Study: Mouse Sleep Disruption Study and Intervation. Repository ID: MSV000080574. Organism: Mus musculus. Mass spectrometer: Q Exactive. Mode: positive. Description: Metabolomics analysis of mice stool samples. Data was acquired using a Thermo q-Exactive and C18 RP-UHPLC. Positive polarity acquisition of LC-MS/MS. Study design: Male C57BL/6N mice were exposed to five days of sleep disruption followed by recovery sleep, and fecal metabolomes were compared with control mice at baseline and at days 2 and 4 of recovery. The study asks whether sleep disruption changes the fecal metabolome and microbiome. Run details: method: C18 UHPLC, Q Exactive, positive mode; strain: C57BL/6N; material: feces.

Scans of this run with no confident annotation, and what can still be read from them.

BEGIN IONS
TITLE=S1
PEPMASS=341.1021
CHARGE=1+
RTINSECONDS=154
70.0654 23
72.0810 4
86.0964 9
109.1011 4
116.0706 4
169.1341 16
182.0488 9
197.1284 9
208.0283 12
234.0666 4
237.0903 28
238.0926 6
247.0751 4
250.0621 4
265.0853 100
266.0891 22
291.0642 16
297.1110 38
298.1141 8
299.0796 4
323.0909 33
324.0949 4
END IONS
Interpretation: Mass differences fit H2O to 323.0909, CO2 to 297.1110. Small ions: 169.1341 C9H17N2O+, 86.0964 C5H12N+, 70.0654 C4H8N+. Candidate ion formulas, none certain: C12H17N6O4S+ 0.40. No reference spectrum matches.

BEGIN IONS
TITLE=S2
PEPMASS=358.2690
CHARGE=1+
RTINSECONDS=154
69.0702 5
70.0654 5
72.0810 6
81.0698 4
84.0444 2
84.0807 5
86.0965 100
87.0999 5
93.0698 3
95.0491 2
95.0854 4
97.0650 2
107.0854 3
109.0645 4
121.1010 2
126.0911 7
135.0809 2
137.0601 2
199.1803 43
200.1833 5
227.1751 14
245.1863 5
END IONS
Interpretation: Likely formula C18H35N3O4 ([M+H]+, ion C18H36N3O4+).
Peak assignments: 69.0702: C5H9+; 70.0654: C4H8N+; 72.0810: C4H10N+; 81.0698: C6H9+; 84.0807: C5H10N+; 86.0965: C5H12N+; 95.0854: C7H11+; 126.0911: C7H12NO+; 199.1803: C11H23N2O+ (C7H13NO3 lost); 227.1751: C12H23N2O2+ (C6H13NO2 lost); 245.1863: C12H25N2O3+ (C6H11NO lost)
Ranked candidates for C18H35N3O4 [M+H]+: Leu-leu-leu, CC(C)CC(N)C(=O)NC(CC(C)C)C(=O)NC(CC(C)C)C(=O)O (0.15); Ile-Ile-Ile, CCC(C)C(N)C(=O)NC(C(=O)NC(C(=O)O)C(C)CC)C(C)CC (0.04); none of these (0.81)

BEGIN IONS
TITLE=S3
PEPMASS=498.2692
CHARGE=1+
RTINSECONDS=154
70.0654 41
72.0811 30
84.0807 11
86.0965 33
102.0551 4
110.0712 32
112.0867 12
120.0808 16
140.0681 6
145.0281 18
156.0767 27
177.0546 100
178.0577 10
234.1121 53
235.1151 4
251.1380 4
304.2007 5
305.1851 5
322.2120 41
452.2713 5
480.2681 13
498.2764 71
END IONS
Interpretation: Small ions: 120.0808 C8H10N+, 86.0965 C5H12N+, 84.0807 C5H10N+, 72.0811 C4H10N+, 70.0654 C4H8N+. No confident formula. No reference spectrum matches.

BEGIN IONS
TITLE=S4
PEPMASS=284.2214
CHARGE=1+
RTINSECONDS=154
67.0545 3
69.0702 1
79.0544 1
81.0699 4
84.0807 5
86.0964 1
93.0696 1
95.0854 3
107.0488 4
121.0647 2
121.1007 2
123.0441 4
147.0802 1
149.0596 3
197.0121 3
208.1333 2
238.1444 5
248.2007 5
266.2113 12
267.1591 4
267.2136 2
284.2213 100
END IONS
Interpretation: Likely formula C16H29NO3 ([M+H]+, ion C16H30NO3+).
Peak assignments: 67.0545: C5H7+; 69.0702: C5H9+; 79.0544: C6H7+; 81.0699: C6H9+; 84.0807: C5H10N+; 86.0964: C5H12N+ (C11H18O3 lost); 93.0696: C7H9+ (C9H21NO3 lost); 95.0854: C7H11+ (C9H19NO3 lost); 107.0488: C7H7O+ (C9H23NO2 lost); 121.0647: C8H9O+ (C8H21NO2 lost); 121.1007: C9H13+ (C7H17NO3 lost); 123.0441: C7H7O2+ (C9H23NO lost); 147.0802: C10H11O+ (C6H19NO2 lost); 149.0596: C9H9O2+ (C7H21NO lost); 248.2007: C16H26NO+ (2 H2O lost); 266.2113: C16H28NO2+ (H2O lost); 284.2213: precursor

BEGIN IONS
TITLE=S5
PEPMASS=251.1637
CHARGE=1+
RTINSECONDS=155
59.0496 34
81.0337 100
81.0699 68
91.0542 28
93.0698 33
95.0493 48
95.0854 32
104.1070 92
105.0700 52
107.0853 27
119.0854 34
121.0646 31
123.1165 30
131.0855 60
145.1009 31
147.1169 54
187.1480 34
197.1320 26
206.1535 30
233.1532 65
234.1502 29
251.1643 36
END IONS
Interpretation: Mass differences fit H2O to 233.1532, 3 H2O to 197.1320, CH2O2 + H2O to 187.1480. Small ions: 147.1169 C11H15+, 145.1009 C11H13+, 131.0855 C10H11+, 123.1165 C9H15+, 119.0854 C9H11+, 107.0853 C8H11+, 105.0700 C8H9+, 104.1070 C5H14NO+, 95.0854 C7H11+, 93.0698 C7H9+, 91.0542 C7H7+, 81.0699 C6H9+, 59.0496 C3H7O+. No confident formula. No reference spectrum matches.

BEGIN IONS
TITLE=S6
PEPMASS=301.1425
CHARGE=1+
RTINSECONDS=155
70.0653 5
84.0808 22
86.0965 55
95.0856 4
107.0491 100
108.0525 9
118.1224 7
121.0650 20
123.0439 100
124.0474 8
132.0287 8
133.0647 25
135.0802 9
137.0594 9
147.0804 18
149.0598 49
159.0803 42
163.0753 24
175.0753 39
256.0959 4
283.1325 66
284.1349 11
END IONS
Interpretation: Mass differences fit H2O to 283.1325. Small ions: 118.1224 C6H16NO+, 86.0965 C5H12N+, 84.0808 C5H10N+. No confident formula. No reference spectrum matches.

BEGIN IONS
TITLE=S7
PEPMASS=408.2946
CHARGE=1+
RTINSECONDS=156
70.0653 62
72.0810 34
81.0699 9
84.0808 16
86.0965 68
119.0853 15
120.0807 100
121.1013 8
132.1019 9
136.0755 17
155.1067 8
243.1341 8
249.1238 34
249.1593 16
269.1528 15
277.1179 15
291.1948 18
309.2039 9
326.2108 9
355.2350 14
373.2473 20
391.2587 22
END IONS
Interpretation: Small ions: 121.1013 C9H13+, 120.0807 C8H10N+, 119.0853 C9H11+, 86.0965 C5H12N+, 84.0808 C5H10N+, 81.0699 C6H9+, 72.0810 C4H10N+, 70.0653 C4H8N+. Candidate ion formulas, none certain: C20H42NO7+ 0.36. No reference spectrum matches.

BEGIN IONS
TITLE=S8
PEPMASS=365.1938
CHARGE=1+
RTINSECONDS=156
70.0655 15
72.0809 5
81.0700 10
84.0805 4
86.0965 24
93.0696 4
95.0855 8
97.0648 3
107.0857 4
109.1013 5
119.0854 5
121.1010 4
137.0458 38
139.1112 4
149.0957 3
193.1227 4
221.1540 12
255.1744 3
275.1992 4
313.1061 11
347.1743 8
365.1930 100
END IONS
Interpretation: Small ions: 121.1010 C9H13+, 119.0854 C9H11+, 109.1013 C8H13+, 107.0857 C8H11+, 95.0855 C7H11+, 93.0696 C7H9+, 86.0965 C5H12N+, 84.0805 C5H10N+, 81.0700 C6H9+, 72.0809 C4H10N+, 70.0655 C4H8N+. No confident formula. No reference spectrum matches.

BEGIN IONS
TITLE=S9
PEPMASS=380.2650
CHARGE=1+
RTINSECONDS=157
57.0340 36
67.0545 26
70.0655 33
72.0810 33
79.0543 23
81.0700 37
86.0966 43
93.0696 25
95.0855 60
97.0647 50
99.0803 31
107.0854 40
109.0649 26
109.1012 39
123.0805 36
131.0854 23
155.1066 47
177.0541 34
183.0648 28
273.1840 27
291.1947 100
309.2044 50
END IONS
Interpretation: Ion formula probably C18H38NO7+.
Peak assignments: 57.0340: C3H5O+; 67.0545: C5H7+; 79.0543: C6H7+; 81.0700: C6H9+; 93.0696: C7H9+; 95.0855: C7H11+; 97.0647: C6H9O+; 99.0803: C6H11O+; 107.0854: C8H11+; 109.0649: C7H9O+; 109.1012: C8H13+; 123.0805: C8H11O+; 131.0854: C10H11+; 155.1066: C9H15O2+; 177.0541: C10H9O3+; 183.0648: C9H11O4+ (C9H27NO3 lost); 291.1947: C18H27O3+ (H11NO4 lost); 309.2044: C18H29O4+ (H9NO3 lost)

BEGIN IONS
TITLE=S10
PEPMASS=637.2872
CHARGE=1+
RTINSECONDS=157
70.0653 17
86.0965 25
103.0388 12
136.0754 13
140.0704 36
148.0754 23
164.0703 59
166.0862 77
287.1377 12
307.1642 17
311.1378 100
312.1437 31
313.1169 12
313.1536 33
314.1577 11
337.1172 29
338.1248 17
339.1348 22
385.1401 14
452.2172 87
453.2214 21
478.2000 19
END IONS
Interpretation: Ion formula probably C33H41N4O9+.
Peak assignments: 70.0653: C4H8N+; 86.0965: C5H12N+; 103.0388: C4H7O3+; 136.0754: C8H10NO+; 140.0704: C7H10NO2+; 148.0754: C9H10NO+; 164.0703: C9H10NO2+; 166.0862: C9H12NO2+; 287.1377: C16H19N2O3+; 307.1642: C16H23N2O4+; 311.1378: C18H19N2O3+; 313.1169: C17H17N2O4+; 313.1536: C18H21N2O3+; 337.1172: C19H17N2O4+; 338.1248: C16H20NO7+; 339.1348: C19H19N2O4+; 385.1401: C20H21N2O6+; 452.2172: C25H30N3O5+ (C8H11NO4 lost)

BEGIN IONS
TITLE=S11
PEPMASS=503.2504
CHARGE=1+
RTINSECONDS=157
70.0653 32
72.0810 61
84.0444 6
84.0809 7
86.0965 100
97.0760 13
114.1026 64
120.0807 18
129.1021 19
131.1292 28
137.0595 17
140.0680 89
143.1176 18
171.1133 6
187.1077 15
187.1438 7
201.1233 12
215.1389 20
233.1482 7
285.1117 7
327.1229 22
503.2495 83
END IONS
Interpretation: Small ions: 131.1292 C5H15N4+, 120.0807 C8H10N+, 97.0760 C5H9N2+, 86.0965 C5H12N+, 84.0809 C5H10N+, 84.0444 C4H6NO+, 72.0810 C4H10N+, 70.0653 C4H8N+. No confident formula. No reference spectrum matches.

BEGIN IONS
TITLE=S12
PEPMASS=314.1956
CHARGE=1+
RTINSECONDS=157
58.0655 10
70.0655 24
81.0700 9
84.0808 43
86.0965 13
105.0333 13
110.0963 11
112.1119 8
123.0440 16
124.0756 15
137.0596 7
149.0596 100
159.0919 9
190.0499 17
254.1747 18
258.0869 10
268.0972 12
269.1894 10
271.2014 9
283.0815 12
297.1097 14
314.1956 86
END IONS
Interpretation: Mass differences fit C2H4O2 to 254.1747. Candidate ion formulas, none certain: C16H28NO5+ 0.80. The first would be C16H27NO5 as [M+H]+. Assuming C16H28NO5+: assigned ions: 254.1747 C14H24NO3+, 149.0596 C9H9O2+, 137.0596 C8H9O2+, 124.0756 C7H10NO+, 123.0440 C7H7O2+, 112.1119 C7H14N+, 110.0963 C7H12N+, 105.0333 C7H5O+, 86.0965 C5H12N+, 84.0808 C5H10N+, 81.0700 C6H9+, 70.0655 C4H8N+, 58.0655 C3H8N+. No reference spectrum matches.

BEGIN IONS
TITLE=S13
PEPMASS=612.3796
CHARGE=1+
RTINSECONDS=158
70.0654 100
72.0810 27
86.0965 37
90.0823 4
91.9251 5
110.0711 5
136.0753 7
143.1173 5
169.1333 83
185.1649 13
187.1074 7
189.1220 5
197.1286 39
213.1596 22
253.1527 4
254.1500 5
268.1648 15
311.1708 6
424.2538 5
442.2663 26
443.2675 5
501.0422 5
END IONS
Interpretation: Small ions: 86.0965 C5H12N+, 72.0810 C4H10N+, 70.0654 C4H8N+. No confident formula. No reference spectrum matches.

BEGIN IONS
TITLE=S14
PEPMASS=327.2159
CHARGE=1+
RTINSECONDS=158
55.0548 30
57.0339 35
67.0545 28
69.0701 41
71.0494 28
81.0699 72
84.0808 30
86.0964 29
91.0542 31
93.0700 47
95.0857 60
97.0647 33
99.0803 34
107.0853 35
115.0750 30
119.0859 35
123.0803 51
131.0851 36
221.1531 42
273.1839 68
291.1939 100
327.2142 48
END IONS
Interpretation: Mass differences fit 2 H2O to 291.1939, 3 H2O to 273.1839. Small ions: 131.0851 C10H11+, 119.0859 C9H11+, 107.0853 C8H11+, 95.0857 C7H11+, 93.0700 C7H9+, 91.0542 C7H7+, 86.0964 C5H12N+, 84.0808 C5H10N+, 81.0699 C6H9+, 69.0701 C5H9+, 67.0545 C5H7+, 57.0339 C3H5O+, 55.0548 C4H7+. No confident formula. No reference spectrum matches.

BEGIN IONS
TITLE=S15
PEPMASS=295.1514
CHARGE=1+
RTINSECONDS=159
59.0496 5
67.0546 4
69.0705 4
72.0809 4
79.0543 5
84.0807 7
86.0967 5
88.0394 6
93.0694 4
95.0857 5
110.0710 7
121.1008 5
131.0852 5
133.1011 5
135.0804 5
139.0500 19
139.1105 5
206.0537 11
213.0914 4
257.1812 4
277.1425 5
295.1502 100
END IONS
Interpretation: Small ions: 133.1011 C10H13+, 131.0852 C10H11+, 121.1008 C9H13+, 95.0857 C7H11+, 93.0694 C7H9+, 88.0394 C3H6NO2+, 86.0967 C5H12N+, 84.0807 C5H10N+, 79.0543 C6H7+, 72.0809 C4H10N+, 69.0705 C5H9+, 67.0546 C5H7+, 59.0496 C3H7O+. No confident formula. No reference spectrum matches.

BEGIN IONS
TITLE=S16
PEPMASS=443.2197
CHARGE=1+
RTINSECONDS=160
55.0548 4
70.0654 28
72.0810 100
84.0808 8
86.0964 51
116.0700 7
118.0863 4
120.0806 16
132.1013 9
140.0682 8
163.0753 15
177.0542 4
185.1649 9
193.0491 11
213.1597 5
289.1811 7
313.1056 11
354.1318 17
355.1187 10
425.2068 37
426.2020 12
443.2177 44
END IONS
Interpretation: Ion formula probably C24H31N2O6+.
Peak assignments: 70.0654: C4H8N+; 72.0810: C4H10N+; 84.0808: C5H10N+; 86.0964: C5H12N+; 116.0700: C5H10NO2+; 118.0863: C5H12NO2+; 120.0806: C8H10N+; 132.1013: C6H14NO2+; 163.0753: C10H11O2+; 185.1649: C10H21N2O+; 193.0491: C10H9O4+; 213.1597: C11H21N2O2+; 289.1811: C18H25O3+ (C6H6N2O3 lost); 313.1056: C18H17O5+ (C6H14N2O lost); 354.1318: C20H20NO5+ (C4H11NO lost); 355.1187: C20H19O6+ (C4H12N2 lost); 425.2068: C24H29N2O5+ (H2O lost); 443.2177: precursor

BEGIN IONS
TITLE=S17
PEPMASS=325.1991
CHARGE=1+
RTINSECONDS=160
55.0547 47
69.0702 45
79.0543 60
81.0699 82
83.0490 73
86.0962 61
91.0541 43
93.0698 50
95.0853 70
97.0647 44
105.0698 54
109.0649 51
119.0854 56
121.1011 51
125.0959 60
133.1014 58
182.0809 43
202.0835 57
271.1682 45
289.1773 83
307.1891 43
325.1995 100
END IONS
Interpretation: Mass differences fit H2O to 307.1891, 2 H2O to 289.1773, 3 H2O to 271.1682. Small ions: 133.1014 C10H13+, 121.1011 C9H13+, 119.0854 C9H11+, 105.0698 C8H9+, 95.0853 C7H11+, 93.0698 C7H9+, 91.0541 C7H7+, 86.0962 C5H12N+, 81.0699 C6H9+, 79.0543 C6H7+, 69.0702 C5H9+, 55.0547 C4H7+. No confident formula. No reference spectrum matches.

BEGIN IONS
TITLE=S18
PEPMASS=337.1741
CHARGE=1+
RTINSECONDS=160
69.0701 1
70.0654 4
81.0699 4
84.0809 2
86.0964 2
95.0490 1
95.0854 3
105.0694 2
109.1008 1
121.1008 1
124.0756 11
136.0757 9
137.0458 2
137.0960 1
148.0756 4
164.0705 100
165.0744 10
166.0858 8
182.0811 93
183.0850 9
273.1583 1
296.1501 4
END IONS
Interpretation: Likely formula C17H24N2O5 ([M+H]+, ion C17H25N2O5+). A better scan would help confirm this.
Peak assignments: 70.0654: C4H8N+; 124.0756: C7H10NO+; 136.0757: C8H10NO+; 148.0756: C9H10NO+ (C8H15NO4 lost); 164.0705: C9H10NO2+ (C8H15NO3 lost); 166.0858: C9H12NO2+ (C8H13NO3 lost); 182.0811: C9H12NO3+ (C8H13NO2 lost)

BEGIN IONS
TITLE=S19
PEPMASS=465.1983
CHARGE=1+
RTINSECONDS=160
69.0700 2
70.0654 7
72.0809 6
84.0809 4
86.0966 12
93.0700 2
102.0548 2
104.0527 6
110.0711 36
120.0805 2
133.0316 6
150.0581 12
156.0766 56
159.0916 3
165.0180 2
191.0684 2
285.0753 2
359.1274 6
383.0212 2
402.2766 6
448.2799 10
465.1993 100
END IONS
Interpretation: Ion formula probably C24H30N2NaO6+. Another ion of the same compound would help confirm this.
Peak assignments: 70.0654: C4H8N+; 72.0809: C4H10N+; 84.0809: C5H10N+; 86.0966: C5H12N+; 102.0548: C4H8NO2+; 120.0805: C8H10N+; 159.0916: C10H11N2+; 165.0180: C8H5O4+; 285.0753: C16H13O5+ (C8H17N2NaO lost); 465.1993: precursor

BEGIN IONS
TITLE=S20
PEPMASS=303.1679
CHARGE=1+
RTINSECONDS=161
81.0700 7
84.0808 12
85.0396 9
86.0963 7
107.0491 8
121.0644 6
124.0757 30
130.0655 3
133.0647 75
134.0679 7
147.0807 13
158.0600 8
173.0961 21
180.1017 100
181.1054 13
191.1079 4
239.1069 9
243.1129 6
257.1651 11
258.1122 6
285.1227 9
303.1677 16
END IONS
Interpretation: Ion formula probably C17H23N2O3+. A better scan would help confirm this.
Peak assignments: 81.0700: C6H9+; 84.0808: C5H10N+; 85.0396: C3H5N2O+; 86.0963: C5H12N+; 107.0491: C7H7O+ (C10H16N2O2 lost); 121.0644: C8H9O+ (C9H14N2O2 lost); 124.0757: C7H10NO+ (C10H13NO2 lost); 133.0647: C9H9O+ (C8H14N2O2 lost); 147.0807: C10H11O+ (C7H12N2O2 lost); 158.0600: C10H8NO+ (C7H15NO2 lost); 173.0961: C12H13O+ (C5H10N2O2 lost); 180.1017: C10H14NO2+ (C7H9NO lost); 239.1069: C16H15O2+ (CH8N2O lost); 243.1129: C14H15N2O2+ (C3H8O lost); 257.1651: C16H21N2O+ (CH2O2 lost); 258.1122: C15H16NO3+ (C2H7N lost); 303.1677: precursor

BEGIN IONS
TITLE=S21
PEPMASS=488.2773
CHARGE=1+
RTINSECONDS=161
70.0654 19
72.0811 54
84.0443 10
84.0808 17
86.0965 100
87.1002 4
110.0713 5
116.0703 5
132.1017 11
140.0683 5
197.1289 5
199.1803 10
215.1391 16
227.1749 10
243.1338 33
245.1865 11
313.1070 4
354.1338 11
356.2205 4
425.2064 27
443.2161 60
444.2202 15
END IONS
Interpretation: Small ions: 86.0965 C5H12N+, 84.0808 C5H10N+, 84.0443 C4H6NO+, 72.0811 C4H10N+, 70.0654 C4H8N+. No confident formula. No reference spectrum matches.

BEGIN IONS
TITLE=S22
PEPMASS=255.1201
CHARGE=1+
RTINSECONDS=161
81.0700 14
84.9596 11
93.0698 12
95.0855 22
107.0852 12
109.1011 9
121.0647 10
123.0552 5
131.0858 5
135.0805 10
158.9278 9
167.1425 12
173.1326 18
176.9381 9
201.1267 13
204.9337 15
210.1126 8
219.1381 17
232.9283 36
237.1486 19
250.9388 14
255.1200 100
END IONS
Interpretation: Ion formula C11H20NaO5+; adduct and structure open. Another ion of the same compound would help confirm this.
